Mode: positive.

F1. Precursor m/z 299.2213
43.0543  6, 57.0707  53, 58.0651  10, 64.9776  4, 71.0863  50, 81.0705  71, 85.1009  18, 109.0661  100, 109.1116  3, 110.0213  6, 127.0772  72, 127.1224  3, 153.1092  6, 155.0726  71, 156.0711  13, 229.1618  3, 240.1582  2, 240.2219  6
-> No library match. No confident formula. Small ions: 85.1009 C6H13+, 81.0705 C6H9+, 71.0863 C5H11+, 58.0651 C3H8N+, 57.0707 C4H9+, 43.0543 C3H7+. tR 171 s.

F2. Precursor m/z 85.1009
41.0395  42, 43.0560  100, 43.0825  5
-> Composition C6H13+; not identified further. A better scan would help confirm this. Much of the strong signal is not assigned to this ion. tR 122 s.

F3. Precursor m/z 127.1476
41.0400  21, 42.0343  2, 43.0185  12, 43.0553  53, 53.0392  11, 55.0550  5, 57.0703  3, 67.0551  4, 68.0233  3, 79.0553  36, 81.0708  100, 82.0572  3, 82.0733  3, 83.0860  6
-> Composition C9H19+; not identified further. Much of the strong signal is not assigned to this ion. tR 161 s.

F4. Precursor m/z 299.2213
41.0404  9, 43.0543  10 C3H7+, 57.0704  11 C4H9+, 71.0859  100 C5H11+, 72.0901  19, 81.0700  72 C6H9+, 81.1065  3, 85.0967  4, 109.0657  70 C7H9O+, 109.1504  2, 114.0648  6, 127.0774  12, 155.0721  54, 155.1244  2, 189.1271  8, 211.0911  11, 264.1934  3, 268.2634  3, 272.0844  3, 281.1277  8, 283.0367  5
-> Best ion formula, uncertain: C17H31O4+. Another ion of the same compound would help confirm this. Estimated probability 0.81. tR 95 s.

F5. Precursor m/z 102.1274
46.0650  12 C2H8N+ (loss of C4H8), 58.0659  69 C3H8N+ (loss of C3H8), 74.0973  32 C4H12N+ (loss of C2H4), 102.1274  100 C6H16N+ precursor
-> [M+H]+ of C6H15N; a weak lead is Triethylamine, CCN(CC)CC or something close to it. Likely class: Organonitrogen compounds. Estimated probability 0.51. tR 139 s.
Ranked candidates for C6H15N [M+H]+: Triethylamine, CCN(CC)CC, p=0.48; something else, p=0.52

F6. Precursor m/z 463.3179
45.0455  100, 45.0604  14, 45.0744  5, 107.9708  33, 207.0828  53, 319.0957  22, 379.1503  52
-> Composition C26H48KO4+; not identified further. Another ion of the same compound would help confirm this. tR 115 s.

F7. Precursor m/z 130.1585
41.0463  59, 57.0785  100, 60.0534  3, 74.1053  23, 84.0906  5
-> Best ion formula, uncertain: C8H20N+. Much of the strong signal is not assigned to this ion. tR 101 s.

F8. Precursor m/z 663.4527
45.0438  14, 59.0603  6, 165.1211  13, 175.1179  6, 267.1548  4, 439.1936  13, 439.2408  2, 495.2638  26 C30H40O4P+, 496.0598  3, 551.2795  11, 551.3271  51 C34H48O4P+, 551.4003  2, 552.3220  4, 552.5204  2, 607.3105  7, 607.3899  84 C38H56O4P+ (loss of C4H8), 607.5023  2, 645.2225  3, 663.4545  100 C42H64O4P+ precursor
-> Likely Tris(2,4-di-tert-butylphenyl)phosphate, CC(C)(C)c1ccc(OP(=O)(Oc2ccc(C(C)(C)C)cc2C(C)(C)C)Oc2ccc(C(C)(C)C)cc2C(C)(C)C)c(C(C)(C)C)c1 (C42H63O4P, [M+H]+). A better scan would help confirm this. Estimated probability 0.74. tR 131 s.
Ranked candidates for C42H63O4P [M+H]+: Tris(2,4-di-tert-butylphenyl)phosphate, CC(C)(C)c1ccc(OP(=O)(Oc2ccc(C(C)(C)C)cc2C(C)(C)C)Oc2ccc(C(C)(C)C)cc2C(C)(C)C)c(C(C)(C)C)c1, p=0.74; tris(3,5-ditert-butylphenyl) phosphate, CC(C)(C)c1cc(OP(=O)(Oc2cc(C(C)(C)C)cc(C(C)(C)C)c2)Oc2cc(C(C)(C)C)cc(C(C)(C)C)c2)cc(C(C)(C)C)c1, p=0.04; something else, p=0.22

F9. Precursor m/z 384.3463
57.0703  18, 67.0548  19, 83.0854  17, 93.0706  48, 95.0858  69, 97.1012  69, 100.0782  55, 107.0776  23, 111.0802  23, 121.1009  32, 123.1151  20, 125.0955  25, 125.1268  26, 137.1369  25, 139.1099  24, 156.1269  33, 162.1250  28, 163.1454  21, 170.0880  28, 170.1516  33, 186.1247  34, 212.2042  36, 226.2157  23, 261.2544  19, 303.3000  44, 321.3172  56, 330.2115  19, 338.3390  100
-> Composition C23H46NO3+; not identified further. tR 136 s.

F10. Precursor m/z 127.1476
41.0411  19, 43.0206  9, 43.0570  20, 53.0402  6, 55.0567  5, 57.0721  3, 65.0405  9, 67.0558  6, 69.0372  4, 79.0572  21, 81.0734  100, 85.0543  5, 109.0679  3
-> Best ion formula, uncertain: C9H19+. The call may need more than this one scan. Much of the strong signal is not assigned to this ion. tR 109 s.

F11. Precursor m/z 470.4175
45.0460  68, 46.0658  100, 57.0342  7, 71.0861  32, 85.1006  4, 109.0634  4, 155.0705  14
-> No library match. No confident formula. Small ions: 71.0861 C5H11+, 57.0342 C3H5O+, 46.0658 C2H8N+. tR 127 s.

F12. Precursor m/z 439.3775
43.0544  23 C3H7+, 57.0697  57 C4H9+, 71.0857  82 C5H11+, 81.0692  10 C6H9+, 85.1011  100 C6H13+, 109.0638  10 C7H9O+, 127.0729  37, 127.1063  3, 155.0651  64, 155.1133  2, 173.0788  6, 210.1499  4, 332.1479  2, 338.2589  5
-> [M+H]+ of C27H50O4; a weak lead is CC(C)CCCCCCCCOC(=O)C1CCCCC1C(=O)OCCCCCC(C)C or something close to it. Likely class: Fatty Acyls. Estimated probability 0.53. tR 144 s.
Ranked candidates for C27H50O4 [M+H]+: CC(C)CCCCCCCOC(=O)C1CCCCC1C(=O)OCCCCCCC(C)C (in silico), p=0.10; CC(C)CCCCCCCCOC(=O)C1CCCCC1C(=O)OCCCCCC(C)C, p=0.08; CC(C)CCCCCCCCCOC(=O)C1CCCCC1C(=O)OCCCCC(C)C, p=0.07; CC(C)CCCCCCCCCCOC(=O)C1CCCCC1C(=O)OCCCC(C)C, p=0.05; CCCCCCCOC(=O)C1CCCCC1C(=O)OCCCCCCCCCC(C)C, p=0.03; something else, p=0.67

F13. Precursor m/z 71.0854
41.0383  94 C3H5+ (loss of C2H6), 41.0524  15, 43.0545  100 C3H7+ (loss of C2H4)
-> Composition C5H11+; not identified further. Estimated probability 1.00. tR 153 s.

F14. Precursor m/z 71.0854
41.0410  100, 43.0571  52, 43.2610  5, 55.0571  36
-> Composition C5H11+; not identified further. A better scan would help confirm this. Much of the strong signal is not assigned to this ion. tR 109 s.

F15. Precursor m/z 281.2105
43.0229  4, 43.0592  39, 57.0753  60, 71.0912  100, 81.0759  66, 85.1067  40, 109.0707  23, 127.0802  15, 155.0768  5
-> Composition C17H29O3+; not identified further. A better scan would help confirm this. Much of the strong signal is not assigned to this ion. tR 103 s.

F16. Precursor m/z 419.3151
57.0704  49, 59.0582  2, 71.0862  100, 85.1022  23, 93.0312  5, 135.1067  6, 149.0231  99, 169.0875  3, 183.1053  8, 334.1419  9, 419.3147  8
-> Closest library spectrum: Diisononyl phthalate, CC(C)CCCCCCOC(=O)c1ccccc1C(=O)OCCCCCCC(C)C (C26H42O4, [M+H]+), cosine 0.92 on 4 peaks; too weak to name it. Candidate ion formulas, none certain: C26H43O4+ (65% of fragment height). The first would be C26H42O4 as [M+H]+. Assuming C26H43O4+: fragments: 149.0231 C8H5O3+, 85.1022 C6H13+, 71.0862 C5H11+, 57.0704 C4H9+. tR 134 s.

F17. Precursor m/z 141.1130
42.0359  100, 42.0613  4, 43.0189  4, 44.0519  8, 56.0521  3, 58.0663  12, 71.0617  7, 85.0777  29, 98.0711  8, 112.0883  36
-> Best ion formula, uncertain: C6H13N4+. A better scan would help confirm this. Much of the strong signal is not assigned to this ion. tR 107 s.

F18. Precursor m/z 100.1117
41.0383  17 C3H5+ (loss of C3H9N), 43.0174  11, 44.0503  100 C2H6N+ (loss of C4H8), 55.0523  16, 71.9302  19, 72.0794  51
-> Ion C6H14N+, likely [M+H]+ of C6H13N; structure open. A better scan would help confirm this. Estimated probability 0.79. tR 144 s.
Ranked candidates for C6H13N [M+H]+: Hexamethyleneimine, C1CCCNCC1, p=0.12; CC1CCCCN1, p=0.06; something else, p=0.82

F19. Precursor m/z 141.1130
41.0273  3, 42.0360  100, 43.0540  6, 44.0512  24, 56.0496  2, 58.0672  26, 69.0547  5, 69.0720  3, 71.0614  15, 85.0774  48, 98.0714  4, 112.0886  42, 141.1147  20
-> Best ion formula, uncertain: C6H13N4+. Another ion of the same compound would help confirm this. Much of the strong signal is not assigned to this ion. tR 78 s.

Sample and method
Organism: Homo sapiens
MS platform: 6545 Q-TOF LC/MS
Sample metadata: blank or medium control
Data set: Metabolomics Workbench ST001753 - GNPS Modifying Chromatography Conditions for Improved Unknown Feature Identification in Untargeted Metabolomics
Tags: GNPS
